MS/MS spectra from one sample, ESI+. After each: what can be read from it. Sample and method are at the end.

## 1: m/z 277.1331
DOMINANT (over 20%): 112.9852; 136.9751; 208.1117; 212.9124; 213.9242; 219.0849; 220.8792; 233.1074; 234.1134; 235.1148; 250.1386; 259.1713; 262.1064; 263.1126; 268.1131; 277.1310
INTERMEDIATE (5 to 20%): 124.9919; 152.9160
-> The ion is C18H17N2O+. Some main peaks are unassigned, so the spectrum may be mixed. Observed at 5.3 min.

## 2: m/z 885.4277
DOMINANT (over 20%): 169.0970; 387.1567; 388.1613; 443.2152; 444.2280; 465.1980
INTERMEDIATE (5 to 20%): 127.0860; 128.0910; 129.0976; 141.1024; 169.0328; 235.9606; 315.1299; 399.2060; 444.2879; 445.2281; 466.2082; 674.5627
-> Likely formula C24H30N2O6 ([2M+H]+, ion C48H61N4O12+). Another ion of the same compound would help confirm this. Confidence 0.78. Observed at 4.6 min.
Peak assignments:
  m/z 169.0970 C8H13N2O2+
  m/z 141.1024 C7H13N2O+
  m/z 127.0860 C6H11N2O+

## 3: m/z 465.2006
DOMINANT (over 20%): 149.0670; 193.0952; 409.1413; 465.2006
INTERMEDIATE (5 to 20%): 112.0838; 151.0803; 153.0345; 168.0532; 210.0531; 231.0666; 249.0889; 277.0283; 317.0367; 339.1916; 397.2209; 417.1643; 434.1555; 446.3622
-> Tentatively Cc1c(C)c2c(OCC(=O)N3CCC(C(N)=O)CC3)cc3c(c2oc1=O)CCC(C)(C)O3 (C24H30N2O6, [M+Na]+). Likely class: Coumarins and derivatives. Another ion of the same compound would help confirm this. Confidence 0.55. Observed at 4.6 min.
Peak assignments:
  m/z 465.2006 C24H30N2NaO6+ precursor
  m/z 434.1555 C23H25NNaO6+ (loss of CH5N)
  m/z 409.1413 C20H22N2NaO6+ (loss of C4H8)
  m/z 231.0666 C13H11O4+
  m/z 193.0952 C8H14N2NaO2+

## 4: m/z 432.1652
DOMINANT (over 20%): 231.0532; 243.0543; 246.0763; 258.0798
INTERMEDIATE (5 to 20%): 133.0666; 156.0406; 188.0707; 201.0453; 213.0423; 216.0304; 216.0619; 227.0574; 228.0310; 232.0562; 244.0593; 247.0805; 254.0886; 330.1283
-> Ion formula probably C22H26NO8+. Confidence 0.83. Observed at 5.2 min.
Peak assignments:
  m/z 258.0798 C14H12NO4+
  m/z 254.0886 C8H16NO8+
  m/z 246.0763 C13H12NO4+
  m/z 244.0593 C13H10NO4+
  m/z 227.0574 C10H11O6+
  m/z 216.0304 C11H6NO4+
  m/z 188.0707 C11H10NO2+
  m/z 133.0666 C9H9O+

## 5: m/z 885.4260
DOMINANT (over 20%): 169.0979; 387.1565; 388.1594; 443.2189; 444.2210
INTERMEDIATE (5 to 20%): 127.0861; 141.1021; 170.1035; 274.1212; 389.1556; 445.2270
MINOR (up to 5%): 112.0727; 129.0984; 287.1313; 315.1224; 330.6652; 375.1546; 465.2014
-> Tentatively Cc1c(C)c2c(OCC(=O)N3CCC(C(N)=O)CC3)cc3c(c2oc1=O)CCC(C)(C)O3 (C24H30N2O6, [2M+H]+). Another ion of the same compound would help confirm this. Confidence 0.50. Observed at 4.6 min.
Peak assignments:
  m/z 169.0979 C8H13N2O2+
  m/z 141.1021 C7H13N2O+
  m/z 127.0861 C6H11N2O+

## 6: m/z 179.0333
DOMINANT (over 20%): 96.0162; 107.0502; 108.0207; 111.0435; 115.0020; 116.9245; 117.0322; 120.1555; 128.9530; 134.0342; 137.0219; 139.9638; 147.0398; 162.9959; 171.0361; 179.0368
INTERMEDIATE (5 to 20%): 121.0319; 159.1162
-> Likely formula C9H6O4 ([M+H]+, ion C9H7O4+). Some main peaks are unassigned, so the spectrum may be mixed. Observed at 3.5 min.

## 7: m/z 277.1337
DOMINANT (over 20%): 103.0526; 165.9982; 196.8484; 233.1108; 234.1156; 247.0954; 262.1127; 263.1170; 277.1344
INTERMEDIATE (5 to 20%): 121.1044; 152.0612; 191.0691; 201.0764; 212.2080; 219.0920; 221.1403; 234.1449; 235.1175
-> The ion is C18H17N2O+. Observed at 4.7 min.

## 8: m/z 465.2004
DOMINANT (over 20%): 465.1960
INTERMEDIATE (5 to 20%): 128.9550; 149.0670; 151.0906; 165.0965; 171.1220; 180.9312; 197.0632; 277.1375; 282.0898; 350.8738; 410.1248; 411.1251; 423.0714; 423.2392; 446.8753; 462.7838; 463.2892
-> The ion is C24H30N2NaO6+. Another ion of the same compound would help confirm this. Some main peaks are unassigned, so the spectrum may be mixed. Observed at 4.6 min.

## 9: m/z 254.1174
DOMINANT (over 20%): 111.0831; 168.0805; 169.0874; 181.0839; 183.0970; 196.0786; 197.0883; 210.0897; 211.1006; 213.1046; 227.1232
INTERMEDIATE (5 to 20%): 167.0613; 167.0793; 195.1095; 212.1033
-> Likely formula C16H15NO2 ([M+H]+, ion C16H16NO2+). Some main peaks are unassigned, so the spectrum may be mixed. Observed at 5.3 min.

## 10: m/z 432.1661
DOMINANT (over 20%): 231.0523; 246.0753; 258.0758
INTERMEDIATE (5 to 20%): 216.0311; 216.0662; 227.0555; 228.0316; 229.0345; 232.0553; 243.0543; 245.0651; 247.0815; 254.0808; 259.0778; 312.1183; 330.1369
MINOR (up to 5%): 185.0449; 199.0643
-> Ion formula probably C22H26NO8+. Confidence 0.80. Observed at 5.2 min.
Peak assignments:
  m/z 330.1369 C18H20NO5+
  m/z 258.0758 C14H12NO4+
  m/z 254.0808 C15H12NO3+
  m/z 246.0753 C13H12NO4+
  m/z 245.0651 C10H13O7+
  m/z 231.0523 C9H11O7+
  m/z 229.0345 C9H9O7+
  m/z 227.0555 C10H11O6+
  m/z 216.0662 C12H10NO3+
  m/z 216.0311 C11H6NO4+
  m/z 185.0449 C8H9O5+

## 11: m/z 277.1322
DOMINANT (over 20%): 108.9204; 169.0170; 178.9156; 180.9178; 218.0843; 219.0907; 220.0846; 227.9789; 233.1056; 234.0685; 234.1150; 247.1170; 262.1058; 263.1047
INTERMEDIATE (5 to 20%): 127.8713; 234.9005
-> The ion is C18H17N2O+. Some main peaks are unassigned, so the spectrum may be mixed. Observed at 5.3 min.

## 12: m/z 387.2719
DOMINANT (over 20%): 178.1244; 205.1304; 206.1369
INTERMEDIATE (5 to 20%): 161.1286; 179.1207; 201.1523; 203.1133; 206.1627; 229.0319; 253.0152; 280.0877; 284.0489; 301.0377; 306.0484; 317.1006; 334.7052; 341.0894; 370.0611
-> The ion is C20H36N4NaO2+. This scan alone may not settle the call. Confidence 0.96. Observed at 4.0 min.
Peak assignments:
  m/z 206.1627 C10H21N3Na+
  m/z 205.1304 C10H18N2NaO+
  m/z 178.1244 C11H16NO+

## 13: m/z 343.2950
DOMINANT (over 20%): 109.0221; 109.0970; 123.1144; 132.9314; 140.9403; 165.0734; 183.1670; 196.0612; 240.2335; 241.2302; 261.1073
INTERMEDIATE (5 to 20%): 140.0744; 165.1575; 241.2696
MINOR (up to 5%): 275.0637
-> The ion is C19H39N2O3+. Some main peaks are unassigned, so the spectrum may be mixed. Observed at 4.8 min.

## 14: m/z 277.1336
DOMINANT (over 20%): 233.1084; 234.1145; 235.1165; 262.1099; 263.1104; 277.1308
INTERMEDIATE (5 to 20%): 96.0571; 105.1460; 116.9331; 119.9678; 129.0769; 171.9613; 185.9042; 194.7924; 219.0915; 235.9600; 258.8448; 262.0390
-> The ion is C18H17N2O+. This scan alone may not settle the call. Confidence 0.97. Observed at 3.7 min.
Peak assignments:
  m/z 233.1084 C16H13N2+ (loss of C2H4O)
  m/z 219.0915 C15H11N2+ (loss of C3H6O)

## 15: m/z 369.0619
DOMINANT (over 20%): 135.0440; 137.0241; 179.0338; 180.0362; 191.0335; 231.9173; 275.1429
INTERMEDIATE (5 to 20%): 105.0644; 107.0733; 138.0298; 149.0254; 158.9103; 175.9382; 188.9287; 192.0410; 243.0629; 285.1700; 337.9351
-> Ion formula probably C19H13O8+. Observed at 5.1 min.

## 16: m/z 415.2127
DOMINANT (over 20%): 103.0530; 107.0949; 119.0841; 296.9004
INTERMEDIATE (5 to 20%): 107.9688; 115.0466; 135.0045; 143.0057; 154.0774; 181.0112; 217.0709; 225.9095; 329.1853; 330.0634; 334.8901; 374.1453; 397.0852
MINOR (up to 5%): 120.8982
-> Ion formula probably C24H31O6+. This scan alone may not settle the call. Confidence 0.79. Observed at 5.3 min.
Peak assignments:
  m/z 217.0709 C9H13O6+
  m/z 119.0841 C9H11+
  m/z 103.0530 C8H7+

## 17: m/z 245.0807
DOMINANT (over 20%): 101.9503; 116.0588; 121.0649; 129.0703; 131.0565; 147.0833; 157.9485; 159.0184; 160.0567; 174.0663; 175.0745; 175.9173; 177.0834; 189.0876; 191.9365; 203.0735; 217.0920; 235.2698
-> Ion formula probably C14H13O4+. Some main peaks are unassigned, so the spectrum may be mixed. Observed at 3.9 min.

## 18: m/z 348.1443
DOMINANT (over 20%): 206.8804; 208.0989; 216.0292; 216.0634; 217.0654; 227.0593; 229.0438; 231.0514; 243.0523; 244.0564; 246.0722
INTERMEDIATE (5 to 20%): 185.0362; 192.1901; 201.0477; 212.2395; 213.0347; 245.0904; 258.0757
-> Tentatively Evoxine, COc1c2ccoc2nc2c(OC)c(OCC(O)C(C)(C)O)ccc12 (C18H21NO6, [M+H]+). Observed at 4.1 min.

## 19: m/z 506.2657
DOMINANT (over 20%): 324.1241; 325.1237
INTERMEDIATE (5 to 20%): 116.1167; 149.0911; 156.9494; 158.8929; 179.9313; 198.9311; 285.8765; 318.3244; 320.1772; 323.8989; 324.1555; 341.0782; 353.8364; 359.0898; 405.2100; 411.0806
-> By mass alone: 149.0911 C5H13N2O3+, 116.1167 C5H14N3+. No formula scored well. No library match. Observed at 4.0 min.

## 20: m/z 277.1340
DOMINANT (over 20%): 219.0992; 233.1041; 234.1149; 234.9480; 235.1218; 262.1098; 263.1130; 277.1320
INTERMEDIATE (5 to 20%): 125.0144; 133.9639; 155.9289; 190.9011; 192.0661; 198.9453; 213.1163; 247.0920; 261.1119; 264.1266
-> The ion is C18H17N2O+. Some main peaks are unassigned, so the spectrum may be mixed. Observed at 4.7 min.

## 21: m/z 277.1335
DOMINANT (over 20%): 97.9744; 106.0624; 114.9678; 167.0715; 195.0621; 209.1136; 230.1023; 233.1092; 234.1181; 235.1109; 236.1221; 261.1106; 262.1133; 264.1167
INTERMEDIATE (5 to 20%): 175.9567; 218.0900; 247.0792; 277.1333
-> The ion is C18H17N2O+. Some main peaks are unassigned, so the spectrum may be mixed. Observed at 5.2 min.

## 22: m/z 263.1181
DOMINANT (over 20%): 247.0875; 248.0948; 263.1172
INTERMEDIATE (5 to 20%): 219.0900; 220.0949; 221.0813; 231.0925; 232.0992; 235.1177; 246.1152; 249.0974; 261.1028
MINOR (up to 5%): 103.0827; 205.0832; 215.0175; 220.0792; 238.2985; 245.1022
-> Likely formula C17H14N2O ([M+H]+, ion C17H15N2O+). This scan alone may not settle the call. Confidence 0.81. Observed at 3.7 min.
Ranked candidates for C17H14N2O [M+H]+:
  0.35 5,11-dimethyl-6H-pyrido[4,3-b]carbazol-9-ol, Cc1c2ccncc2c(C)c2c1[nH]c1ccc(O)cc12
  0.04 5,11-dimethyl-6H-pyrido[4,3-b]carbazol-10-ol, Cc1c2ccncc2c(C)c2c1[nH]c1cccc(O)c12
  0.03 5,11-dimethyl-6H-pyrido[3,4-h]carbazol-7-ol, Cc1c2ccncc2c(C)c2c1[nH]c1c(O)cccc12
  0.58 something else
Peak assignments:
  m/z 263.1172 C17H15N2O+ precursor
  m/z 247.0875 C16H11N2O+ (loss of CH4)
  m/z 231.0925 C16H11N2+ (loss of CH4O)
  m/z 219.0900 C15H11N2+ (loss of C2H4O)

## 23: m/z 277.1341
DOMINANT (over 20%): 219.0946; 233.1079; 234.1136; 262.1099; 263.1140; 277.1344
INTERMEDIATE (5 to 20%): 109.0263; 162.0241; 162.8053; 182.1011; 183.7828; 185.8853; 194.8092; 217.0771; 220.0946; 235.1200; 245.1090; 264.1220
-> The ion is C18H17N2O+. This scan alone may not settle the call. Confidence 0.97. Observed at 3.7 min.
Peak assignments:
  m/z 277.1344 C18H17N2O+ precursor
  m/z 245.1090 C17H13N2+ (loss of CH4O)
  m/z 233.1079 C16H13N2+ (loss of C2H4O)
  m/z 219.0946 C15H11N2+ (loss of C3H6O)
  m/z 217.0771 C15H9N2+ (loss of C3H8O)

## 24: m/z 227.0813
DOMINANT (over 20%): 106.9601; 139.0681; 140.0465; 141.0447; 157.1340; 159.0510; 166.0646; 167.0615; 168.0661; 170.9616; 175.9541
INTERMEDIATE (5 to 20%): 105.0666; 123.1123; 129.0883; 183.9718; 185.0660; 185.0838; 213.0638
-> Likely formula C13H10N2O2 ([M+H]+, ion C13H11N2O2+). Some main peaks are unassigned, so the spectrum may be mixed. Observed at 3.9 min.

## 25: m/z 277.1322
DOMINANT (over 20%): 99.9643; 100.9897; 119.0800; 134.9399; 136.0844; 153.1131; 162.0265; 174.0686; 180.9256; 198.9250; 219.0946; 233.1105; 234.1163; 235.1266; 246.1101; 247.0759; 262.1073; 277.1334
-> Ion formula probably C18H17N2O+. Some main peaks are unassigned, so the spectrum may be mixed. Observed at 5.2 min.

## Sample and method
Acquired on: maXis
Sample metadata: run type: standard; method: Bruker maXis qTOF, positive ESI, C18 reversed phase LC-MS/MS; material: natural product library compound MLS000736760
Study: NIH Natural Products Library
Repository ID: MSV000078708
